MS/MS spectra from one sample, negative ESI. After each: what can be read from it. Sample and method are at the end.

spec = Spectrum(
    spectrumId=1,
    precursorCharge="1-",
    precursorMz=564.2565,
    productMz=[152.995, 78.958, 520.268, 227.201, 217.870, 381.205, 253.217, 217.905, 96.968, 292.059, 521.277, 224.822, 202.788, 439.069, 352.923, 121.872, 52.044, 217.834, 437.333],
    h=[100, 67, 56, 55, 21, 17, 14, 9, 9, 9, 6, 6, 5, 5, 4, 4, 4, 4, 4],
    assignment=["C3H6O5P-", "O3P-", "", "C14H27O2-", "", "C24H29O4-", "", "", "H2O4P-", "", "", "", "", "", "", "", "", "", ""]
)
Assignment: Tentative composition C25H43NO11P-. Estimated probability 0.62. RT = 8.7 min CE 40.

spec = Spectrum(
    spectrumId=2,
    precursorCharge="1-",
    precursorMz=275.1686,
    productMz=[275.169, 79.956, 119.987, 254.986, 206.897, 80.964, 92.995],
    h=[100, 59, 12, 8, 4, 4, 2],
    assignment=["precursor", "", "", "", "", "HO3S-", ""]
)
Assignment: [M-H]- of C14H28O3S; a weak lead is tetradec-1-ene-1-sulfonic acid, CCCCCCCCCCCCC=CS(=O)(=O)O or something close to it. Estimated probability 0.56. RT = 8.8 min CE 40.
Chance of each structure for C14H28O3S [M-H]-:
- tetradec-1-ene-1-sulfonic acid, CCCCCCCCCCCCC=CS(=O)(=O)O (0.56)
- not listed (0.44)

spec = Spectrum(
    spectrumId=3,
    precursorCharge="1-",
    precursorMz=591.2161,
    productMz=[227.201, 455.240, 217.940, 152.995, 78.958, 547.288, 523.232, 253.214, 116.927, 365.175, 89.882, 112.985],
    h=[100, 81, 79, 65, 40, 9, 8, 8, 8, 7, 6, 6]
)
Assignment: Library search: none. Formula candidates: C21H40N2O15P- 0.12. RT = 8.8 min CE 40.

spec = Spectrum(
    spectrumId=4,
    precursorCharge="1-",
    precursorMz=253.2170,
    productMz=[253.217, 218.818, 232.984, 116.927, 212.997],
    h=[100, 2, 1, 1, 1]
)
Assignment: Tentative composition C16H29O2-. May be an in-source fragment. RT = 8.8 min CE 40.

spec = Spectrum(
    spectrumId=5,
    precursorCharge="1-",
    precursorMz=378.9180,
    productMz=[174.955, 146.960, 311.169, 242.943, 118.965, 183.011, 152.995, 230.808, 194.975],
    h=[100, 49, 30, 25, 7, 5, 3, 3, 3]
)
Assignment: Likely inorganic or metal-containing ion. Estimated probability 0.80. RT = 8.8 min CE 40.

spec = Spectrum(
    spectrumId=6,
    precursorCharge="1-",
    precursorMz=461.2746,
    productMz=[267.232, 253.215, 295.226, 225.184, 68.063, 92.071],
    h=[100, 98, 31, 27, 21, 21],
    assignment=["C17H31O2-", "C16H29O2-", "C18H31O3-", "C14H25O2-", "", ""]
)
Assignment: Tentative composition C23H41O9-. Estimated probability 0.62. RT = 8.8 min CE 40.

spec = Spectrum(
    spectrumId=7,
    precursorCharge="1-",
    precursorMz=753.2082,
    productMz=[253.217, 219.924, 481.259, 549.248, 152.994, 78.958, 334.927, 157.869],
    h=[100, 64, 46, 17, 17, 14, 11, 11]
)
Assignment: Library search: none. Formula candidates: C34H43O15P2- 0.69. If right, neutral C34H44O15P2, [M-H]-. If C34H43O15P2-: fragments: 481.259 C29H37O6-, 253.217 C16H29O2-, 152.994 C3H6O5P-, 78.958 O3P-. RT = 8.9 min CE 40.

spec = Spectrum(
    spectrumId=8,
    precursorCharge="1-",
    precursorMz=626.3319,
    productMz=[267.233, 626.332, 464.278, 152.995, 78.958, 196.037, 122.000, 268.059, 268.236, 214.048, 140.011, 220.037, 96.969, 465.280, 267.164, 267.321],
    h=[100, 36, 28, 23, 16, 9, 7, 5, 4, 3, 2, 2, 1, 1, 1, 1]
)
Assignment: Ion C28H53NO12P-, likely [M-H]- of C28H54NO12P; structure open. RT = 8.9 min CE 40.

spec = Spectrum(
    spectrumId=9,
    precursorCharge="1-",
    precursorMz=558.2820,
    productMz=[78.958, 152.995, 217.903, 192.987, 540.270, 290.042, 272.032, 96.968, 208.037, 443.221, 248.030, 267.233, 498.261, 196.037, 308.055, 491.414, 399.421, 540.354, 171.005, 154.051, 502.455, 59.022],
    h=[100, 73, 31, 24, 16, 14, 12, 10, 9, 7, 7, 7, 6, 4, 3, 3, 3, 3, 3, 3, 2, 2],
    assignment=["O3P-", "", "", "C3H7NaO6P-", "C25H44NNaO8P- loss of H2O", "", "", "H2O4P-", "", "", "", "C17H31O2-", "C25H41NO7P- loss of H5NaO2", "", "", "", "", "", "", "", "", ""]
)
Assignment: Likely the lipid LPS 19:1 (C25H48NO9P, [M+Na-2H]-). Another ion of the same compound would help confirm this. Estimated probability 0.80. RT = 8.9 min CE 40.

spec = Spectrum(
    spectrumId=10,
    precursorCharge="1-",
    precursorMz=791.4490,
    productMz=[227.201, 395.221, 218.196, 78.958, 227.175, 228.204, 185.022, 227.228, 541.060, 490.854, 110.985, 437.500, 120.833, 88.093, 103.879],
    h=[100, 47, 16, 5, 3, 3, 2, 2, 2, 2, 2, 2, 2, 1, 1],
    assignment=["C14H27O2-", "C25H31O4-", "", "O3P-", "", "", "", "", "", "", "", "", "", "", ""]
)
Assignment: Tentative composition C36H73O14P2-. Another ion of the same compound would help confirm this. Estimated probability 0.73. RT = 8.9 min CE 40.

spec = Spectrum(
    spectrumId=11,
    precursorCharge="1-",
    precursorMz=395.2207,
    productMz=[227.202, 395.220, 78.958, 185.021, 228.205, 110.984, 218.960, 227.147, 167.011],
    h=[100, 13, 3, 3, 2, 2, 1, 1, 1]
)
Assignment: Ion formula C18H36O7P-; adduct and structure open. Another ion of the same compound would help confirm this. RT = 8.9 min CE 40.

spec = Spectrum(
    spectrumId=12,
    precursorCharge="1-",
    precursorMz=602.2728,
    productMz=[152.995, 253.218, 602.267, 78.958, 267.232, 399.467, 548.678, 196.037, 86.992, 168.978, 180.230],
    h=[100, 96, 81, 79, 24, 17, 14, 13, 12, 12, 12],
    assignment=["", "", "precursor", "O3P-", "C17H31O2-", "", "", "", "", "", ""]
)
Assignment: Ion C26H46NNaO11P-, likely [M+Na-2H]- of C26H48NO11P; structure open. Another ion of the same compound would help confirm this. Estimated probability 0.71. RT = 9.0 min CE 40.

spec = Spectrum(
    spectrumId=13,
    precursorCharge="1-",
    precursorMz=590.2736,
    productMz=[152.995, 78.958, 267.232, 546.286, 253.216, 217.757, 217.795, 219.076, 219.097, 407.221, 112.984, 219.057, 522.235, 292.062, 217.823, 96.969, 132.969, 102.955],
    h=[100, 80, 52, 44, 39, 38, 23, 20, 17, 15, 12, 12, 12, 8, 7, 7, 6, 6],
    assignment=["C3H6O5P-", "O3P-", "C17H31O2-", "", "C16H29O2-", "", "", "", "", "C26H31O4-", "", "", "", "", "", "H2O4P-", "C3H2O4P-", ""]
)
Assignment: Tentative composition C27H45NO11P-. Estimated probability 0.54. RT = 9.0 min CE 40.

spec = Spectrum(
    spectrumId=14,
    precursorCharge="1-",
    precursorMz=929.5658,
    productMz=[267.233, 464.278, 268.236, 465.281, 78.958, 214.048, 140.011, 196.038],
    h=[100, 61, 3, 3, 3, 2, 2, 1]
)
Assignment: Ion formula C44H87N2O14P2-; adduct and structure open. RT = 9.0 min CE 40.

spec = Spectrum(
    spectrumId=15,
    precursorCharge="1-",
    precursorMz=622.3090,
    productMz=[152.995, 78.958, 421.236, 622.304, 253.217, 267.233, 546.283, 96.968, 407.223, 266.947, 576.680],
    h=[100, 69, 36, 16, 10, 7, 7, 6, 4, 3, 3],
    assignment=["C3H6O5P-", "O3P-", "", "precursor", "", "", "C26H45NO9P- loss of CH4N2O2", "H2O4P-", "", "", ""]
)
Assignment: Ion C27H49N3O11P-, likely [M-H]- of C27H50N3O11P; structure open. Estimated probability 0.81. RT = 9.1 min CE 40.

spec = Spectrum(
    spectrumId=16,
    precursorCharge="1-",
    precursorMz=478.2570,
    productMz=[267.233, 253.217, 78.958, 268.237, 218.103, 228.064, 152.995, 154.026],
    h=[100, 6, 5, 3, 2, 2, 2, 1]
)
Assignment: Tentative composition C22H41NO8P-. A better scan would help confirm this. The spectrum may be mixed. RT = 9.1 min CE 40.

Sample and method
Sample origin: Edwardsiella tarda
Acquired on: Agilent 6470A
Medium: M9 minimal medium
Treatment: exogenous L-arginine
Strain: ATCC 15947
Time: 5 h
Material: Bacterial cells
Run details: chromatography: Normal phase; Agilent ZORBAX Eclipse Plus C18 (100 x 2.1 mm, 3.5 µm)
Data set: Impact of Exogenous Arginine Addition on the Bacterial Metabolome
